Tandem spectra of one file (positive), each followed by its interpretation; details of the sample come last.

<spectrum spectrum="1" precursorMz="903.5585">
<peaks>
  <pt mz="311.262" intensity="100.0"/>
  <pt mz="452.277" intensity="25.5"/>
  <pt mz="312.265" intensity="17.7"/>
  <pt mz="434.268" intensity="14.3"/>
  <pt mz="280.267" intensity="6.2" label="C18H34NO+"/>
  <pt mz="391.228" intensity="5.9"/>
  <pt mz="453.281" intensity="5.9"/>
  <pt mz="299.261" intensity="3.4"/>
  <pt mz="435.267" intensity="2.8"/>
  <pt mz="462.261" intensity="2.8"/>
  <pt mz="216.068" intensity="2.6"/>
  <pt mz="313.268" intensity="2.2"/>
  <pt mz="237.227" intensity="2.1"/>
  <pt mz="281.270" intensity="2.0"/>
  <pt mz="419.215" intensity="1.7"/>
  <pt mz="155.015" intensity="1.3"/>
  <pt mz="454.287" intensity="1.2"/>
  <pt mz="431.218" intensity="1.0"/>
</peaks>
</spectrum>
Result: A weak lead: LPE 16:1, C21H42NO7P, [2M+H]+. Another ion of the same compound would help confirm this. (p = 0.53). RT = 388 s

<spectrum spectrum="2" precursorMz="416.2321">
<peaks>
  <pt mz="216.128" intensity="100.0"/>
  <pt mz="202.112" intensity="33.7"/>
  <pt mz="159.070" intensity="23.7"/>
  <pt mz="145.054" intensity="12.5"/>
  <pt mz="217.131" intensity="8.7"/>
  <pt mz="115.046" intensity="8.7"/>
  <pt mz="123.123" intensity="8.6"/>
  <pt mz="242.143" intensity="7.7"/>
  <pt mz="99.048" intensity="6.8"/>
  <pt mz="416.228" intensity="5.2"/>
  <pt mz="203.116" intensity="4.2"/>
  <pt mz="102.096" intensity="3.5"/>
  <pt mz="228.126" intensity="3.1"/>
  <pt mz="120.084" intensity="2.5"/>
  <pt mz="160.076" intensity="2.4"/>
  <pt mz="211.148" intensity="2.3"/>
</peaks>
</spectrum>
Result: Tentative composition C20H34NO8+. A better scan would help confirm this. Much of the strong signal is not assigned to this ion. RT = 158 s

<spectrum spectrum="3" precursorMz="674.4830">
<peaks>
  <pt mz="533.454" intensity="100.0"/>
  <pt mz="338.344" intensity="99.7" label="C22H44NO+"/>
  <pt mz="534.461" intensity="40.3"/>
  <pt mz="321.320" intensity="27.7" label="C22H41O+"/>
  <pt mz="535.468" intensity="19.5"/>
  <pt mz="303.303" intensity="15.1" label="C22H39+"/>
  <pt mz="339.347" intensity="13.5"/>
  <pt mz="266.248" intensity="13.2" label="C17H32NO+"/>
  <pt mz="223.211" intensity="11.1"/>
  <pt mz="311.264" intensity="11.0"/>
  <pt mz="237.226" intensity="10.3"/>
  <pt mz="149.137" intensity="8.7"/>
  <pt mz="163.151" intensity="7.6"/>
  <pt mz="304.313" intensity="7.1"/>
  <pt mz="322.320" intensity="6.9"/>
  <pt mz="109.108" intensity="6.8"/>
  <pt mz="254.252" intensity="6.5" label="C16H32NO+"/>
  <pt mz="219.210" intensity="6.2" label="C16H27+"/>
  <pt mz="121.108" intensity="5.8"/>
  <pt mz="135.121" intensity="5.8"/>
  <pt mz="268.271" intensity="5.4"/>
</peaks>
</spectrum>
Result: Tentative composition C36H69NO8P+. RT = 637 s

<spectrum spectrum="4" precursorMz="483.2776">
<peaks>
  <pt mz="311.261" intensity="100.0" label="C19H35O3+"/>
  <pt mz="299.260" intensity="36.5" label="C18H35O3+"/>
  <pt mz="312.265" intensity="17.7"/>
  <pt mz="155.016" intensity="5.5"/>
  <pt mz="384.347" intensity="5.4"/>
  <pt mz="300.268" intensity="5.1"/>
  <pt mz="313.268" intensity="4.4"/>
  <pt mz="173.025" intensity="3.9"/>
  <pt mz="98.988" intensity="3.6"/>
  <pt mz="243.233" intensity="3.3"/>
  <pt mz="219.215" intensity="3.0"/>
  <pt mz="135.123" intensity="2.9"/>
</peaks>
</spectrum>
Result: C22H44O9P+; most likely C22H43O9P as [M+H]+. No structure assigned. Likely class: Glycerophospholipids. (p = 0.93). RT = 401 s

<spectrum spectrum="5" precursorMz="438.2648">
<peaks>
  <pt mz="297.247" intensity="100.0" label="C18H33O3+"/>
  <pt mz="298.250" intensity="22.3"/>
  <pt mz="266.251" intensity="16.0" label="C17H32NO+"/>
  <pt mz="267.255" intensity="3.4"/>
  <pt mz="149.136" intensity="2.2"/>
  <pt mz="155.013" intensity="2.2"/>
  <pt mz="223.211" intensity="2.1"/>
  <pt mz="299.252" intensity="2.1"/>
  <pt mz="109.106" intensity="2.1"/>
  <pt mz="205.199" intensity="1.6"/>
  <pt mz="135.122" intensity="1.6"/>
  <pt mz="121.108" intensity="1.5"/>
  <pt mz="303.122" intensity="1.5"/>
  <pt mz="98.986" intensity="1.3"/>
  <pt mz="173.025" intensity="1.1"/>
</peaks>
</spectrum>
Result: A weak lead: LPE 15:1, C20H40NO7P, [M+H]+. A better scan would help confirm this. (p = 0.65). RT = 362 s

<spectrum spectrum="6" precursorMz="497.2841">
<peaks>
  <pt mz="497.280" intensity="100.0" label="C28H43NaO4P+ (precursor)"/>
  <pt mz="441.216" intensity="48.1" label="C24H35NaO4P+"/>
  <pt mz="442.221" intensity="8.4"/>
  <pt mz="365.179" intensity="6.4"/>
  <pt mz="385.157" intensity="4.8" label="C20H27NaO4P+"/>
</peaks>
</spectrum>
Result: C28H43NaO4P+; most likely C28H43O4P as [M+Na]+. No structure assigned. Another ion of the same compound would help confirm this. (p = 0.87). RT = 542 s

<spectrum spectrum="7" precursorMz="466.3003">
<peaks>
  <pt mz="325.278" intensity="100.0" label="C20H37O3+"/>
  <pt mz="326.280" intensity="22.6"/>
  <pt mz="294.283" intensity="14.3" label="C19H36NO+"/>
  <pt mz="295.286" intensity="3.3"/>
  <pt mz="251.241" intensity="2.3"/>
  <pt mz="327.282" intensity="2.2"/>
  <pt mz="233.233" intensity="1.6"/>
  <pt mz="121.106" intensity="1.6"/>
  <pt mz="155.014" intensity="1.4"/>
  <pt mz="109.106" intensity="1.1"/>
</peaks>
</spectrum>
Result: A weak lead: LPE 17:1, C22H44NO7P, [M+H]+. (p = 0.62). RT = 403 s

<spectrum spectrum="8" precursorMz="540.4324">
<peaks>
  <pt mz="340.324" intensity="100.0" label="C21H42NO2+"/>
  <pt mz="283.268" intensity="33.5" label="C18H35O2+"/>
  <pt mz="341.326" intensity="25.9"/>
  <pt mz="284.270" intensity="9.4"/>
  <pt mz="540.429" intensity="7.4" label="C31H58NO6+ (precursor)"/>
  <pt mz="102.096" intensity="6.3"/>
  <pt mz="366.338" intensity="5.4" label="C23H44NO2+"/>
  <pt mz="300.293" intensity="4.7" label="C18H38NO2+"/>
  <pt mz="342.333" intensity="4.0"/>
  <pt mz="123.123" intensity="3.4"/>
  <pt mz="281.214" intensity="2.3"/>
</peaks>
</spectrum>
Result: C31H58NO6+; most likely C31H57NO6 as [M+H]+. No structure assigned. (p = 0.81). RT = 489 s.
Possible structures for C31H57NO6 [M+H]+ (probability): 0.23 CCCCCCCCCCCCCCCC(=O)OCCN1C(C)(C)CC(OC(=O)CCC(=O)O)CC1(C)C (in silico); 0.77 not listed

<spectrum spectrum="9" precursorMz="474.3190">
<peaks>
  <pt mz="362.191" intensity="100.0" label="C20H29NO3P+"/>
  <pt mz="306.128" intensity="51.9" label="C16H21NO3P+"/>
  <pt mz="250.066" intensity="27.6"/>
  <pt mz="363.192" intensity="20.3"/>
  <pt mz="418.251" intensity="8.9" label="C24H37NO3P+"/>
  <pt mz="307.129" intensity="7.6"/>
  <pt mz="251.066" intensity="5.1"/>
  <pt mz="419.246" intensity="3.6"/>
  <pt mz="364.201" intensity="2.0"/>
  <pt mz="308.128" intensity="1.1"/>
</peaks>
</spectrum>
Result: Tentative composition C28H45NO3P+. A better scan would help confirm this. (p = 0.68). RT = 576 s.
Possible structures for C28H44NO3P [M+H]+ (probability): 0.11 CC(C)(C)c1ccc(OP(N)(=O)Oc2ccc(C(C)(C)C)cc2C(C)(C)C)c(C(C)(C)C)c1 (in silico); 0.89 not listed

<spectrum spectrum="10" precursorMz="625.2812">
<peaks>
  <pt mz="299.261" intensity="100.0" label="C18H35O3+"/>
  <pt mz="622.028" intensity="34.1"/>
  <pt mz="300.267" intensity="22.4"/>
  <pt mz="540.006" intensity="8.1"/>
  <pt mz="623.031" intensity="8.1"/>
  <pt mz="243.236" intensity="6.6" label="C15H31O2+"/>
  <pt mz="301.269" intensity="3.7"/>
  <pt mz="477.989" intensity="3.3"/>
  <pt mz="558.019" intensity="3.0"/>
  <pt mz="155.015" intensity="3.0"/>
  <pt mz="331.956" intensity="2.2"/>
  <pt mz="475.993" intensity="2.0"/>
  <pt mz="393.975" intensity="2.0"/>
  <pt mz="455.986" intensity="2.0"/>
  <pt mz="541.012" intensity="1.5"/>
  <pt mz="244.239" intensity="1.4"/>
  <pt mz="207.217" intensity="1.4"/>
  <pt mz="287.950" intensity="1.3"/>
  <pt mz="109.106" intensity="1.3"/>
  <pt mz="415.975" intensity="1.3"/>
  <pt mz="413.981" intensity="1.3"/>
  <pt mz="225.225" intensity="1.1"/>
  <pt mz="261.247" intensity="1.1"/>
  <pt mz="95.090" intensity="1.0"/>
</peaks>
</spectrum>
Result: C24H51O14P2+; most likely C24H50O14P2 as [M+H]+. No structure assigned. (p = 0.84). RT = 361 s.
Possible structures for C24H50O14P2 [M+H]+ (probability): 0.09 CCC(C)CCCCCCCCCCC(=O)OCC(O)COP(=O)(O)OCC(O)COP(=O)(O)OCC(O)CO (in silico); 0.05 CC(C)CCCCCCCCCCCC(=O)OCC(O)COP(=O)(O)OCC(O)COP(=O)(O)OCC(O)CO (in silico); 0.04 CCCCCCCCCCCCCCC(=O)OCC(O)COP(=O)(O)OCC(O)COP(=O)(O)OCC(O)CO (in silico); 0.82 not listed

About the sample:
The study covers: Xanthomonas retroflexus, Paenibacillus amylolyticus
MS platform: microTOF LC
Time: 24 h
Medium: 50% tryptic soy agar
Extract: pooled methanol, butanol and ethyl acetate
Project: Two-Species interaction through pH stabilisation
Tags: Metabolomics, Bacteria
Repository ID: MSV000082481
